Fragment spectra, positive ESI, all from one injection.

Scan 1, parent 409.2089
84.0809 124 C5H10N+
85.0395 67 C3H5N2O+
86.0949 133
104.0513 67
110.0718 139 C5H8N3+
120.0803 290 C8H10N+
129.1021 273 C6H13N2O+
130.0832 67
136.0761 999 C8H10NO+
146.0596 215 C9H8NO+
159.0922 87 C10H11N2+
160.0753 92 C10H10NO+
160.0941 72
187.1089 109
188.0711 108 C11H10NO2+
250.1177 142 C12H16N3O3+ (loss of C7H13NO3)
251.1046 106
252.1285 78
Annotation: Tentatively Tyr-Leu-Asn, CC(C)CC(NC(=O)C(N)Cc1ccc(O)cc1)C(=O)NC(CC(N)=O)C(=O)O or a related isomer (C19H28N4O6, [M+H]+). RT 169 s.

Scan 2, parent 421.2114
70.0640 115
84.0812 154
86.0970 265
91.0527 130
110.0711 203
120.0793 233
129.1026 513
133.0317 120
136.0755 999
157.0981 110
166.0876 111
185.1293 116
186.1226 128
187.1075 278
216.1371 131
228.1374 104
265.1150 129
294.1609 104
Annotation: By mass alone: 136.0755 C8H10NO+, 129.1026 C6H13N2O+, 110.0711 C5H8N3+, 86.0970 C5H12N+, 84.0812 C5H10N+. Commonly read as 136.0755 (tyrosine immonium), 110.0711 (histidine immonium), 86.0970 (leucine or isoleucine immonium), though other structures fit. RT 180 s.

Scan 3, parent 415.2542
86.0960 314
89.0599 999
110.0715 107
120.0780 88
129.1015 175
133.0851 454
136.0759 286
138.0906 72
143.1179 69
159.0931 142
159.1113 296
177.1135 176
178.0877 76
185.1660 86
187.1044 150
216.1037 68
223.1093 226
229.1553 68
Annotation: By mass alone: 143.1179 C7H15N2O+, 136.0759 C8H10NO+, 89.0599 C4H9O2+, 86.0960 C5H12N+. Commonly read as 136.0759 (tyrosine immonium), 89.0599 (polyethylene glycol unit), 86.0960 (leucine or isoleucine immonium), though other structures fit. RT 183 s.

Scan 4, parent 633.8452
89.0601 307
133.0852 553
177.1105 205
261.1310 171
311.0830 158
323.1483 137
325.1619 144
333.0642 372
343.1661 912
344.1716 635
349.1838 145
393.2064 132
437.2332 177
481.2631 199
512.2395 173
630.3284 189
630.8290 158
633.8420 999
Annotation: By mass alone: 89.0601 C4H9O2+. Commonly read as 89.0601 (polyethylene glycol unit), though other structures fit. RT 234 s.

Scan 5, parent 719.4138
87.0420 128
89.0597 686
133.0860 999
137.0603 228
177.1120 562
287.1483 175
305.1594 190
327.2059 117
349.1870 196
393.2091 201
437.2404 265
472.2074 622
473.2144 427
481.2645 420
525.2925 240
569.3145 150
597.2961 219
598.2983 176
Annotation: By mass alone: 133.0860 C6H13O3+, 89.0597 C4H9O2+. Commonly read as 133.0860 (polyethylene glycol unit), 89.0597 (polyethylene glycol unit), though other structures fit. RT 242 s.

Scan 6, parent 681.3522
192.1019 999 C11H14NO2+
193.1046 105
194.1187 195
204.1027 165
220.0986 158 C15H12N2+•
264.0860 207 C13H14NO5+
266.1018 861 C13H16NO5+
301.1552 192 C17H21N2O3+
303.1699 271 C17H23N2O3+
317.1859 330 C18H25N2O3+
319.2000 153 C18H27N2O3+
343.1654 241 C19H23N2O4+
344.1713 128 C16H26NO7+
389.1696 399 C20H25N2O6+
391.1867 116 C20H27N2O6+
494.2596 150 C25H38N2O8+•
538.2585 93 C34H36NO5+ (loss of C2H13N3O4)
556.2656 135 C29H38N3O8+ (loss of C7H11NO)
Annotation: Tentative composition C36H49N4O9+. RT 279 s.

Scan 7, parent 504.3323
100.0387 67 C4H6NO2+
114.0545 94 C5H8NO2+
161.1331 309 C12H17+
179.0708 142 C10H11O3+
192.1027 110
196.0972 111 C10H14NO3+
210.1130 136 C11H16NO3+
255.2105 331 C19H27+
273.2224 999
274.2270 273
345.2757 86
357.2802 66
415.2830 142 C26H39O4+ (loss of C3H7NO2)
426.2999 121 C27H40NO3+ (loss of C2H6O3)
444.3119 980 C27H42NO4+ (loss of C2H4O2)
445.3143 358
486.3228 137 C29H44NO5+ (loss of H2O)
504.3318 351 C29H46NO6+ (precursor)
Annotation: C29H46NO6+; most likely C29H45NO6 as [M+H]+. No structure assigned. Likely class: Steroids and steroid derivatives. RT 290 s.
Possible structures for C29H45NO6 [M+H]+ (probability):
- CC(=O)OC1CC(C(=O)O)CNC12OC1CC3C4CCC5CC(O)CCC5(C)C4CCC3(C)C1C2C (in silico) (0.11)
- none of these (0.89)

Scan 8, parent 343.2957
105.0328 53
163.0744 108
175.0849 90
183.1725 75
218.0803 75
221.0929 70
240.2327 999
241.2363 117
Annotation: Tentative formulas, best first: C19H39N2O3+, score 0.38. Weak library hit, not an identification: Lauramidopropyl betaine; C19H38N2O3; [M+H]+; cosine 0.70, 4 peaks. RT 317 s.

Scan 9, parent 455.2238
74.0959 209
123.0408 999 C5H8NaO2+
137.0572 459 C6H10NaO2+
165.0531 183
179.0682 197 C8H12NaO3+
181.0838 345 C8H14NaO3+
193.0828 214 C9H14NaO3+
197.0783 207 C8H14NaO4+
209.0765 423
221.1154 188 C11H18NaO3+
223.0943 153 C10H16NaO4+
237.1087 272 C11H18NaO4+
251.1262 267 C12H20NaO4+
253.1049 232 C11H18NaO5+
267.1212 520 C14H19O5+ (loss of C7H17NaO4)
325.1627 297
453.2119 154
455.2236 259 C21H36NaO9+ (precursor)
Annotation: C21H36NaO9+; most likely C21H36O9 as [M+Na]+. No structure assigned. RT 718 s.

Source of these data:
Species: Homo sapiens
Mass spectrometer: maXis
Preparation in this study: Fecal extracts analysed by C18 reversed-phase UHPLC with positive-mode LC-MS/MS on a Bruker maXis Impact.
Sample: method: C18 RP-UHPLC, positive mode, Bruker maXis Impact; time: post supplementation; material: feces; treatment: ketone supplementation with ketogenic diet
Dataset: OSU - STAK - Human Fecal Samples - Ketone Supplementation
